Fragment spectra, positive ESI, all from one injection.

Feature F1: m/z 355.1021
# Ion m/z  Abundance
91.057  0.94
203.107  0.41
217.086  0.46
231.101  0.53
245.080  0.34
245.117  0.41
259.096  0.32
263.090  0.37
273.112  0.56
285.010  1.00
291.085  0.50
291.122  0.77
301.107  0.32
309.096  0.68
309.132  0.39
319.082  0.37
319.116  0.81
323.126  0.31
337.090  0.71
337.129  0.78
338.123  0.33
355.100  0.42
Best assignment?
Losses from the precursor: 2 H2O to 319.082, CH2O2 to 309.096, CH2O2 + H2O to 291.085. It comes off at 10.2 min.

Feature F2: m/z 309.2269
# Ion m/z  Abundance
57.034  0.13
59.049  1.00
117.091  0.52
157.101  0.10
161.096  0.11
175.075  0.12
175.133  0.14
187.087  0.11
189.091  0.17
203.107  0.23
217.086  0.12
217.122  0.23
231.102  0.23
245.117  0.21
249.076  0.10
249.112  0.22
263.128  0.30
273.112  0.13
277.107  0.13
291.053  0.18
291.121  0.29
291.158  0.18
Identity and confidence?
Ion C15H33O6+, likely [M+H]+ of C15H32O6; structure open. Much of the strong signal is not assigned to this ion. It comes off at 13.7 min.

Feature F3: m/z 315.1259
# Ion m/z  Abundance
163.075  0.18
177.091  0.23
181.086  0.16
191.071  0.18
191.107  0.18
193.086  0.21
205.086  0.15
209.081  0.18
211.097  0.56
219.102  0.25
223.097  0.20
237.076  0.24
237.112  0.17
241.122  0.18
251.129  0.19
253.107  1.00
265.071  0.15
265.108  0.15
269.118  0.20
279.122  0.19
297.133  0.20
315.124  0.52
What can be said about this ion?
Probably not a sample metabolite as such: calcium adduct ion, CaC17H23O3+. It comes off at 12.4 min.

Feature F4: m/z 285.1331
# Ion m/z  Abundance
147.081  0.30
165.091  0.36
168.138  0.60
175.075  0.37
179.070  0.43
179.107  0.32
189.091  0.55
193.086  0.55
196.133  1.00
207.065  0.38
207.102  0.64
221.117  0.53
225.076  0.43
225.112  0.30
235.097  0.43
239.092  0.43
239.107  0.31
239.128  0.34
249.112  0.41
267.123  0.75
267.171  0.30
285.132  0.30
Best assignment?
Ion C14H21O6+, likely [M+H]+ of C14H20O6; structure open. It comes off at 12.3 min.
Fragment ions: 147.081 C10H11O+; 165.091 C10H13O2+; 175.075 C11H11O2+; 179.070 C10H11O3+; 179.107 C11H15O2+; 189.091 C12H13O2+ (loss of C2H8O4); 193.086 C11H13O3+ (loss of C3H8O3); 207.065 C11H11O4+ (loss of C3H10O2); 207.102 C12H15O3+ (loss of C2H6O3); 221.117 C13H17O3+ (loss of CH2O2 + H2O); 225.076 C11H13O5+ (loss of C3H8O); 225.112 C12H17O4+ (loss of C2H4O2); 235.097 C13H15O4+ (loss of CH6O2); 239.092 C12H15O5+ (loss of C2H6O); 239.128 C13H19O4+ (loss of CH2O2); 249.112 C14H17O4+ (loss of 2 H2O); 267.123 C14H19O5+ (loss of H2O); 285.132 C14H21O6+ (precursor)

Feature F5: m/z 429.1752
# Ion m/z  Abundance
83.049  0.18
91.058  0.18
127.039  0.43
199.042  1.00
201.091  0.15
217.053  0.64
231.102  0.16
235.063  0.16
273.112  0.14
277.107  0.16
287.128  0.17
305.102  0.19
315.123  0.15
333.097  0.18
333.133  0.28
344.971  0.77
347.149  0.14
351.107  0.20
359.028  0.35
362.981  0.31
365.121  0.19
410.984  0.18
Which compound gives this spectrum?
Tentative composition C20H29O10+. Another ion of the same compound would help confirm this. It comes off at 12.6 min.

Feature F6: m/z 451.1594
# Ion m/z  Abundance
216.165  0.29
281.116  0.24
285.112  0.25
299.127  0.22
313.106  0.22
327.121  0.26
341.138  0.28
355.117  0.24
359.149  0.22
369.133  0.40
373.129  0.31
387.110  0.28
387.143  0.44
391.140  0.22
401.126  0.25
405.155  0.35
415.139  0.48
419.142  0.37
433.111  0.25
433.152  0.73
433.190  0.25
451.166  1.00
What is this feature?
Losses from the precursor: 2 H2O to 415.139, CH2O2 to 405.155, C2H4O2 to 391.140, CH2O2 + H2O to 387.143. It comes off at 12.3 min.

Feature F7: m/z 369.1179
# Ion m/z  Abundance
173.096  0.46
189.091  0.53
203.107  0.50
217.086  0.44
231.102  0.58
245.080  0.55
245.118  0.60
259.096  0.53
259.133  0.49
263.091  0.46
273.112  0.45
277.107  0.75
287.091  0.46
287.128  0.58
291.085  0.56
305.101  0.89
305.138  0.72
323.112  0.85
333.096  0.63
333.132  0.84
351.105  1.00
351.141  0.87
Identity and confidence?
Ion C17H21O9+, likely [M+H]+ of C17H20O9; structure open. It comes off at 11.6 min.
Fragment ions: 173.096 C12H13O+; 189.091 C12H13O2+; 203.107 C13H15O2+; 217.086 C13H13O3+; 231.102 C14H15O3+; 245.080 C14H13O4+; 245.118 C15H17O3+; 259.096 C15H15O4+; 263.091 C14H15O5+; 273.112 C16H17O4+ (loss of CH4O5); 277.107 C15H17O5+ (loss of C2H4O4); 287.091 C16H15O5+ (loss of CH6O4); 305.101 C16H17O6+ (loss of CH2O2 + H2O); 323.112 C16H19O7+ (loss of CH2O2); 333.096 C17H17O7+ (loss of 2 H2O)

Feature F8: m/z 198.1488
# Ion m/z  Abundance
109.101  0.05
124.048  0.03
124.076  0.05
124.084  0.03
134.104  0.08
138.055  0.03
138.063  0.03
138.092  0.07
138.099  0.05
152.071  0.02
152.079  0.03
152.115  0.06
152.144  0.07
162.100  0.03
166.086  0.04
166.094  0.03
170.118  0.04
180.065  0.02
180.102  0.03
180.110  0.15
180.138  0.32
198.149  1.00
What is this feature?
The ion is C11H20NO2+. This scan alone may not settle the call. It comes off at 13.4 min.
Fragment ions: 109.101 C8H13+ (loss of C3H7NO2); 124.076 C7H10NO+ (loss of C4H10O); 138.092 C8H12NO+ (loss of C3H8O); 152.144 C10H18N+ (loss of CH2O2); 170.118 C9H16NO2+ (loss of C2H4); 180.138 C11H18NO+ (loss of H2O); 198.149 C11H20NO2+ (precursor)

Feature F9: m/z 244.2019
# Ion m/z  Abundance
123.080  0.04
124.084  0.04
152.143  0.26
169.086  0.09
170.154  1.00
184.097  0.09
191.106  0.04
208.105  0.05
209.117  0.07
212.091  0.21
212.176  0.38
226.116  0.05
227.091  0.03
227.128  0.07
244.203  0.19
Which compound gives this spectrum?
Formula candidates: C12H26N3O2+ 0.15. Losses from the precursor: CH4O to 212.176. By mass alone: 170.154 C10H20NO+, 152.143 C10H18N+. It comes off at 12.5 min.

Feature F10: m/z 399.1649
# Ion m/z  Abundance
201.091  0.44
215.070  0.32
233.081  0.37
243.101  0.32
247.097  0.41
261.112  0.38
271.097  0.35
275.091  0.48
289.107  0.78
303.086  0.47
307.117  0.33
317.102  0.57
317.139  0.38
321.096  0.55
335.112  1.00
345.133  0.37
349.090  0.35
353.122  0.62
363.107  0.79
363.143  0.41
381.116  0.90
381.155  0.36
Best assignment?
Ion C19H27O9+, likely [M+H]+ of C19H26O9; structure open. It comes off at 11.1 min.
Fragment ions: 201.091 C13H13O2+; 215.070 C13H11O3+; 233.081 C13H13O4+; 247.097 C14H15O4+; 261.112 C15H17O4+; 271.097 C16H15O4+; 289.107 C16H17O5+; 303.086 C16H15O6+ (loss of C3H12O3); 307.117 C16H19O6+ (loss of C3H8O3); 317.102 C17H17O6+ (loss of C2H10O3); 317.139 C18H21O5+ (loss of CH6O4); 321.096 C16H17O7+ (loss of C3H10O2); 335.112 C17H19O7+ (loss of C2H8O2); 345.133 C19H21O6+ (loss of 3 H2O); 381.155 C19H25O8+ (loss of H2O)

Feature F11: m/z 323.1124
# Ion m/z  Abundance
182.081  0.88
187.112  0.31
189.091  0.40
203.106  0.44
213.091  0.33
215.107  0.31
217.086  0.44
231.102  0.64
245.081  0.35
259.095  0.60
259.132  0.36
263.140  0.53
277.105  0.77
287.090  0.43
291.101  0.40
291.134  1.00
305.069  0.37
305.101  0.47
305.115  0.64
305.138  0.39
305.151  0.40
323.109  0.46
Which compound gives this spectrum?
Tentative composition C16H19O7+. May be an in-source fragment. It comes off at 10.6 min.

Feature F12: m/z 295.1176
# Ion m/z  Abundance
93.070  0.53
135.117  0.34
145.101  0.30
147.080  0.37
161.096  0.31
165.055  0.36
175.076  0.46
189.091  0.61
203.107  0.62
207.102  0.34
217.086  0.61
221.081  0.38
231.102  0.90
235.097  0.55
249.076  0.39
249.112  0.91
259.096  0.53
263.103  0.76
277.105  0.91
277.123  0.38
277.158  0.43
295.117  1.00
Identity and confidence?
The ion is C15H19O6+. It comes off at 11.1 min.
Fragment ions: 93.070 C7H9+; 135.117 C10H15+; 145.101 C11H13+; 147.080 C10H11O+; 161.096 C11H13O+; 165.055 C9H9O3+; 175.076 C11H11O2+; 189.091 C12H13O2+; 203.107 C13H15O2+ (loss of C2H4O4); 207.102 C12H15O3+ (loss of C3H4O3); 217.086 C13H13O3+ (loss of C2H6O3); 221.081 C12H13O4+ (loss of C3H6O2); 231.102 C14H15O3+ (loss of CH2O2 + H2O); 235.097 C13H15O4+ (loss of C2H4O2); 249.076 C13H13O5+ (loss of C2H6O); 249.112 C14H17O4+ (loss of CH2O2); 259.096 C15H15O4+ (loss of 2 H2O); 295.117 C15H19O6+ (precursor)

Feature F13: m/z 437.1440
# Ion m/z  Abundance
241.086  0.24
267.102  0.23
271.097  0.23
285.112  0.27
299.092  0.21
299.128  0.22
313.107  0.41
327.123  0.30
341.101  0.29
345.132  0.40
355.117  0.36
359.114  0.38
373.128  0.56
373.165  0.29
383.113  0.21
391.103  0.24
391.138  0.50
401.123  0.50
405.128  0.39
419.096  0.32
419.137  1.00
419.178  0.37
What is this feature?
Ion C21H25O10+, likely [M+H]+ of C21H24O10; structure open. It comes off at 10.9 min.
Fragment ions: 241.086 C15H13O3+; 267.102 C17H15O3+; 271.097 C16H15O4+; 285.112 C17H17O4+; 299.092 C17H15O5+; 299.128 C18H19O4+; 313.107 C18H17O5+; 327.123 C19H19O5+; 341.101 C19H17O6+ (loss of C2H8O4); 373.128 C20H21O7+ (loss of CH2O2 + H2O); 383.113 C21H19O7+ (loss of 3 H2O); 391.103 C19H19O9+ (loss of C2H6O); 391.138 C20H23O8+ (loss of CH2O2); 401.123 C21H21O8+ (loss of 2 H2O)

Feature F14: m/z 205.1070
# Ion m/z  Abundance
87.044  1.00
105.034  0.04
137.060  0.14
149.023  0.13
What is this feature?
Ion C9H17O5+, likely [M+H]+ of C9H16O5; structure open. It comes off at 9.6 min.
Fragment ions: 87.044 C4H7O2+; 137.060 C8H9O2+ (loss of CH8O3)

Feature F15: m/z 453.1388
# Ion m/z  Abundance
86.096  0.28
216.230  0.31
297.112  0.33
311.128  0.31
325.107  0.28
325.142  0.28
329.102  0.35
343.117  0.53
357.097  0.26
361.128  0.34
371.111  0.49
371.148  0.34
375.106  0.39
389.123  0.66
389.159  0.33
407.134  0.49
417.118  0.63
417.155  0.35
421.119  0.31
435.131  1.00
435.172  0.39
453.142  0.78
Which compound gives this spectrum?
Losses from the precursor: 2 H2O to 417.118, CH2O2 to 407.134, CH2O2 + H2O to 389.123. By mass alone: 86.096 C5H12N+. It comes off at 11.2 min.

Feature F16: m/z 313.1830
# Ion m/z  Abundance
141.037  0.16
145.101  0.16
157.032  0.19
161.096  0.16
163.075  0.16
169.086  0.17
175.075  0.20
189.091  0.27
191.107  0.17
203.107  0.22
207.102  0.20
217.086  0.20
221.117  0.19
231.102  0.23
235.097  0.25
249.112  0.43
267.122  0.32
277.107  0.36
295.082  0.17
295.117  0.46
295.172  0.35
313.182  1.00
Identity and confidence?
Losses from the precursor: H2O to 295.172. By mass alone: 169.086 C9H13O3+. It comes off at 11.2 min.

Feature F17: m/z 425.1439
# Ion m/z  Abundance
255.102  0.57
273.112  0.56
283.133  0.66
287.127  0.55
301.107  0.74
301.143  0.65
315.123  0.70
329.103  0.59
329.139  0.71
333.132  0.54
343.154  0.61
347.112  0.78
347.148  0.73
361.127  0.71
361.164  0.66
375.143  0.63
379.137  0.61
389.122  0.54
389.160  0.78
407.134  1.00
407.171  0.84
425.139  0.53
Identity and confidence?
Ion C20H25O10+, likely [M+H]+ of C20H24O10; structure open. It comes off at 13.4 min.
Fragment ions: 255.102 C16H15O3+; 273.112 C16H17O4+; 283.133 C18H19O3+; 287.127 C17H19O4+; 301.107 C17H17O5+; 301.143 C18H21O4+; 315.123 C18H19O5+; 329.103 C18H17O6+ (loss of C2H8O4); 329.139 C19H21O5+ (loss of CH4O5); 347.112 C18H19O7+ (loss of C2H6O3); 347.148 C19H23O6+ (loss of CH2O4); 389.122 C20H21O8+ (loss of 2 H2O); 407.134 C20H23O9+ (loss of H2O); 425.139 C20H25O10+ (precursor)

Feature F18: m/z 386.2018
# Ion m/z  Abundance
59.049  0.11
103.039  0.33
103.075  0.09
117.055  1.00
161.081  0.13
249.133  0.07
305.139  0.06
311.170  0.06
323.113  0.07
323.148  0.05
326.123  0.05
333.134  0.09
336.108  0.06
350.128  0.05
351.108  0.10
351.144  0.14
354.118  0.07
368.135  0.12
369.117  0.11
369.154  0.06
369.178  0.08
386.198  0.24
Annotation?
Tentatively COC(=O)COCCOCCOCCOCCOCCOCC(=O)O or a related isomer (C15H28O10, [M+NH4]+). Likely class: Carboxylic acids and derivatives. It comes off at 11.5 min.
Candidates for C15H28O10 [M+NH4]+, with the chance of each: COC(=O)COCCOCCOCCOCCOCCOCC(=O)O 0.27; something else 0.73
Fragment ions: 59.049 C3H7O+; 103.039 C4H7O3+; 103.075 C5H11O2+; 117.055 C5H9O3+; 161.081 C7H13O4+; 249.133 C11H21O6+; 311.170 C13H27O8+ (loss of C2H5NO2); 386.198 C15H32NO10+ (precursor)

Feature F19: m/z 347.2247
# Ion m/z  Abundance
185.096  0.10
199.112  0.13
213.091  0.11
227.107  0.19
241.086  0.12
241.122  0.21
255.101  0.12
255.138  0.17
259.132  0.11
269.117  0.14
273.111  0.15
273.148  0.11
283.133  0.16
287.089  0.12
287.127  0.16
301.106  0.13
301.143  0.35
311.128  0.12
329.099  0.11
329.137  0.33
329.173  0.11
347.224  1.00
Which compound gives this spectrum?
Unassigned. It comes off at 13.2 min.

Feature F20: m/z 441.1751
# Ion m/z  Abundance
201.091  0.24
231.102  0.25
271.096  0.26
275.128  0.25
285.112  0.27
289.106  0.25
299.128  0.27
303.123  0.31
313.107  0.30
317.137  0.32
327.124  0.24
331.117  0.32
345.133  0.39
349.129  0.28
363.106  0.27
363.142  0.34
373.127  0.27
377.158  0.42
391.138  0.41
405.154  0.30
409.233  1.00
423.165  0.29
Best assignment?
Ion C21H29O10+, likely [M+H]+ of C21H28O10; structure open. It comes off at 14.0 min.
Fragment ions: 201.091 C13H13O2+; 231.102 C14H15O3+; 275.128 C16H19O4+; 289.106 C16H17O5+; 299.128 C18H19O4+; 303.123 C17H19O5+; 313.107 C18H17O5+; 327.124 C19H19O5+; 331.117 C18H19O6+; 345.133 C19H21O6+ (loss of C2H8O4); 349.129 C18H21O7+ (loss of C3H8O3); 391.138 C20H23O8+ (loss of CH6O2); 405.154 C21H25O8+ (loss of 2 H2O); 423.165 C21H27O9+ (loss of H2O)

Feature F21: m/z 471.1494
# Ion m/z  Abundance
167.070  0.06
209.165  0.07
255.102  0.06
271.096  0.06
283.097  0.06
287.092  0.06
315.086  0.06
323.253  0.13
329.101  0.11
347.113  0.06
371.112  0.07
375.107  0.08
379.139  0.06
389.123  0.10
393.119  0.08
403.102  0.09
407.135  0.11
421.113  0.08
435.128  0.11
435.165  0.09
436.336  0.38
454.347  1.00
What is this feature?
Tentative composition C21H27O12+. Much of the strong signal is not assigned to this ion. It comes off at 11.8 min.

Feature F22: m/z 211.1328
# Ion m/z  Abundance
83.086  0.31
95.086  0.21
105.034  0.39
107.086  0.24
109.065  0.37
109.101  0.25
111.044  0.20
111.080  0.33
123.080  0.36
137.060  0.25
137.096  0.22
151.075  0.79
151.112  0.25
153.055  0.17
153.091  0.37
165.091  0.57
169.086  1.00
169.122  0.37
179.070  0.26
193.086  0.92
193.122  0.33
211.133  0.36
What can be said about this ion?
Ion C12H19O3+, likely [M+H]+ of C12H18O3; structure open. It comes off at 11.9 min.
Candidates for C12H18O3 [M+H]+, with the chance of each: Jasmonic acid, CCC=CCC1C(=O)CCC1CC(=O)O 0.13; something else 0.87
Fragment ions: 83.086 C6H11+; 95.086 C7H11+; 105.034 C7H5O+; 107.086 C8H11+; 109.065 C7H9O+; 109.101 C8H13+; 111.044 C6H7O2+; 111.080 C7H11O+; 123.080 C8H11O+ (loss of C4H8O2); 137.060 C8H9O2+ (loss of C4H10O); 137.096 C9H13O+ (loss of C3H6O2); 151.075 C9H11O2+ (loss of C3H8O); 151.112 C10H15O+ (loss of C2H4O2); 153.055 C8H9O3+ (loss of C4H10); 153.091 C9H13O2+ (loss of C3H6O); 165.091 C10H13O2+ (loss of C2H6O); 169.086 C9H13O3+ (loss of C3H6); 169.122 C10H17O2+ (loss of C2H2O); 193.122 C12H17O2+ (loss of H2O); 211.133 C12H19O3+ (precursor)

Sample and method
Source given for the study: environmental samples
Material: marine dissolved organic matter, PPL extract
Extract: PPL solid-phase extraction
Method: laboratory 24
Study: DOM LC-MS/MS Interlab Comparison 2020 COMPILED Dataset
